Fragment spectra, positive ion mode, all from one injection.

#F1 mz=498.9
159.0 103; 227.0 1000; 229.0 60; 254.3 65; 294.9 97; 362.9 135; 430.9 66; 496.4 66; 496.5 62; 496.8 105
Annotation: Likely inorganic or metal-containing ion. (p = 0.80). tR 9.2 min.

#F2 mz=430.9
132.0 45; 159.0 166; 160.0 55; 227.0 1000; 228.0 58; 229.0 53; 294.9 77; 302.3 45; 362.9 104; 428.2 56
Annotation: Likely inorganic or metal-containing ion. (p = 0.80). tR 8.7 min.

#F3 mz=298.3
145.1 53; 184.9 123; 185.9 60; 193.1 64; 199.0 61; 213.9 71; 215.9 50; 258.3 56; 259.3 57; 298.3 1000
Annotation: Best ion formula, uncertain: C19H40NO+. A better scan would help confirm this. tR 7.1 min.

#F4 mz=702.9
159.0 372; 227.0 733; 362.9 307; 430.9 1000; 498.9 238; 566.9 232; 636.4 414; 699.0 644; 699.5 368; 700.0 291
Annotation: Likely salt cluster ion: C10H6O16F6Na9+. A better scan would help confirm this. (p = 0.79). tR 8.6 min.

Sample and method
Source: Cyanobacteria
Acquired on: maXis
Preparation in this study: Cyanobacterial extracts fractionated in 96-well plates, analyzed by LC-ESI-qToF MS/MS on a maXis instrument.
Method: LC-ESI-qToF MS/MS, maXis
Project: Cyanobacteria
MassIVE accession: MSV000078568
